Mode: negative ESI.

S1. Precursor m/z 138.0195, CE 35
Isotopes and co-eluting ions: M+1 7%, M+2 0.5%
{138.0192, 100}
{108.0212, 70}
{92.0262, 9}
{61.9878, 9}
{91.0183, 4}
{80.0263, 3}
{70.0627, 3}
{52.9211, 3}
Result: The ion is C6H4NO3-. Observed at 170 s.

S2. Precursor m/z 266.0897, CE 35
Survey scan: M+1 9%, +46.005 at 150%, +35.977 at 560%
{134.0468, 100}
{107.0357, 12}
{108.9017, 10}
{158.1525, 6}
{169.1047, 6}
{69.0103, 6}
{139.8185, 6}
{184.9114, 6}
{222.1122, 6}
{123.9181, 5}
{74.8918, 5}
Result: Tentatively Adenosine, Nc1ncnc2c1ncn2C1OC(CO)C(O)C1O (C10H13N5O4, [M-H]-). Class: Purine nucleosides. This ion alone may not settle the call. Confidence 0.67. Observed at 172 s.
Annotated peaks: 107.0357 = C4H3N4- | 134.0468 = C5H4N5-

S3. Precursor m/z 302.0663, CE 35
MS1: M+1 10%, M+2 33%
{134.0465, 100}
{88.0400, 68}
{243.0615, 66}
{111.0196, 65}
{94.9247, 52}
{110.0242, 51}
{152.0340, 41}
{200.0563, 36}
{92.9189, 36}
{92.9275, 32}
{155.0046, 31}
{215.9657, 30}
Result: Tentatively Adenosine, Nc1ncnc2c1ncn2C1OC(CO)C(O)C1O or a related isomer (C10H13N5O4, [M+Cl]-). This ion alone may not settle the call. Confidence 0.59. Observed at 174 s.
Annotated peaks: 88.0400 = C3H6NO2- | 110.0242 = C5H4NO2- | 111.0196 = C4H3N2O2- | 134.0465 = C5H4N5-

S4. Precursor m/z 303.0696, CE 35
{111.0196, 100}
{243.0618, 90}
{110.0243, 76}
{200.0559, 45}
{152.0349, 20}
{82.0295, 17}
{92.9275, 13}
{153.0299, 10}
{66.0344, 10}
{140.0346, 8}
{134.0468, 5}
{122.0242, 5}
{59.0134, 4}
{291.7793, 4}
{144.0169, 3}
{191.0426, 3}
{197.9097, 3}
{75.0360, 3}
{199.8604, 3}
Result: Ion formula probably C10H13ClN5O4-. The selected precursor is its M+1 isotope peak. Confidence 0.57. The spectrum may be mixed. Observed at 169 s.

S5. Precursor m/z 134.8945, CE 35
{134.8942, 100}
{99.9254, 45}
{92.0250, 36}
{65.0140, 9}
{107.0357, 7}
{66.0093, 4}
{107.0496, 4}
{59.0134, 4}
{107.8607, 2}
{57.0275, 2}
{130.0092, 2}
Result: No confident match or formula. Observed at 172 s.

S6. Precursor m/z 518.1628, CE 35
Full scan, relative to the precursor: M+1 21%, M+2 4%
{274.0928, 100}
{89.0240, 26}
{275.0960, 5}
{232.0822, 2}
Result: Ranked ion formulas (unconfirmed): C20H28N3O13- 0.53. Top candidate: [M-H]- of C20H29N3O13. If C20H28N3O13-: fragments: 274.0928 C11H16NO7-, 89.0240 C3H5O3-. Observed at 170 s.

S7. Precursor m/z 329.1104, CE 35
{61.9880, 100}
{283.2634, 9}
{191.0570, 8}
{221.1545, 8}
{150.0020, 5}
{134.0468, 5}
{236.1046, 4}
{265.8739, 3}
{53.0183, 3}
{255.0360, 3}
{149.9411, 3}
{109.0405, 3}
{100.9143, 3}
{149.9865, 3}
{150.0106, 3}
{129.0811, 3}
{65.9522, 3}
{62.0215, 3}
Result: Ranked ion formulas (unconfirmed): C12H17N4O7- 0.46. The spectrum may be mixed. Observed at 170 s.

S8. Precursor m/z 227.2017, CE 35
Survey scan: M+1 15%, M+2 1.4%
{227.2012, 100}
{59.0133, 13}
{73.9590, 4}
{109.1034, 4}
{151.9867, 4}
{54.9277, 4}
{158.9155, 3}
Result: The ion is C14H27O2-. Observed at 171 s.

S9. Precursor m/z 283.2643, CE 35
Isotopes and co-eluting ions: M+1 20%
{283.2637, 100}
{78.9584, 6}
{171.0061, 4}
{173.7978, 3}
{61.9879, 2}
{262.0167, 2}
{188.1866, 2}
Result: Ion formula probably C18H35O2-. Observed at 174 s.

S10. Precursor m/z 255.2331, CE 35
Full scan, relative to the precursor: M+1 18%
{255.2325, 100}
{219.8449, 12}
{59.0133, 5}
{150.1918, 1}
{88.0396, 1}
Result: Likely formula C16H32O2 ([M-H]-, ion C16H31O2-). Observed at 170 s.

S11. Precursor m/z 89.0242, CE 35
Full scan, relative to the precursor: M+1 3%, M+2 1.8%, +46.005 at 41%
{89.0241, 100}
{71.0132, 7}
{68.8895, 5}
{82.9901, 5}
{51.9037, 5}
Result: The ion is C3H5O3-. A better scan would help confirm this. Observed at 172 s.

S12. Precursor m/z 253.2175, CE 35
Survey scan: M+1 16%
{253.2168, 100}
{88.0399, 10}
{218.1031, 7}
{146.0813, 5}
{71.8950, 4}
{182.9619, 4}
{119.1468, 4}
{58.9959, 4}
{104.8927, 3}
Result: Ion formula probably C16H29O2-. Observed at 171 s.

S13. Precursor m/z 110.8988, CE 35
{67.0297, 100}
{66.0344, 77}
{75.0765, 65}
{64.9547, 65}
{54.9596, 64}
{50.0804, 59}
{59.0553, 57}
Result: Reads as inorganic or metal-containing ion. A better scan would help confirm this. Confidence 0.78. The spectrum may be mixed. Observed at 173 s.

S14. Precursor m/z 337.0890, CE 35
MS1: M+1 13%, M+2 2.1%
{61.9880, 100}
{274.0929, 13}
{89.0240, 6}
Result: Ion formula probably C11H17N2O10-. Confidence 0.68. Observed at 171 s.
Annotated peaks: 89.0240 = C3H5O3-

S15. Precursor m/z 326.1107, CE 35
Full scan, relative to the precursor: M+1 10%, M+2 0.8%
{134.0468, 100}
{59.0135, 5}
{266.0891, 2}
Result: Likely Adenosine, Nc1ncnc2c1ncn2C1OC(CO)C(O)C1O (C10H13N5O4, [M+CH3COO]-). Class: Purine nucleosides. Confidence 0.72. Observed at 172 s.
Chance of each structure for C10H13N5O4 [M+CH3COO]-: 0.72 Adenosine, Nc1ncnc2c1ncn2C1OC(CO)C(O)C1O | 0.28 none of these
Annotated peaks: 59.0135 = C2H3O2- | 134.0468 = C5H4N5- deprotonated adenine

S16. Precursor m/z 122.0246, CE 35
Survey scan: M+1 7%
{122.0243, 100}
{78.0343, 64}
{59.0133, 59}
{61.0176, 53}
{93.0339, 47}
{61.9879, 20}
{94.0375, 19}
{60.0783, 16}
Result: Ion formula probably C6H4NO2-. A better scan would help confirm this. Observed at 170 s.

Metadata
Organism: Vibrio cholerae
Instrument: Thermo Fusion Orbitrap
Study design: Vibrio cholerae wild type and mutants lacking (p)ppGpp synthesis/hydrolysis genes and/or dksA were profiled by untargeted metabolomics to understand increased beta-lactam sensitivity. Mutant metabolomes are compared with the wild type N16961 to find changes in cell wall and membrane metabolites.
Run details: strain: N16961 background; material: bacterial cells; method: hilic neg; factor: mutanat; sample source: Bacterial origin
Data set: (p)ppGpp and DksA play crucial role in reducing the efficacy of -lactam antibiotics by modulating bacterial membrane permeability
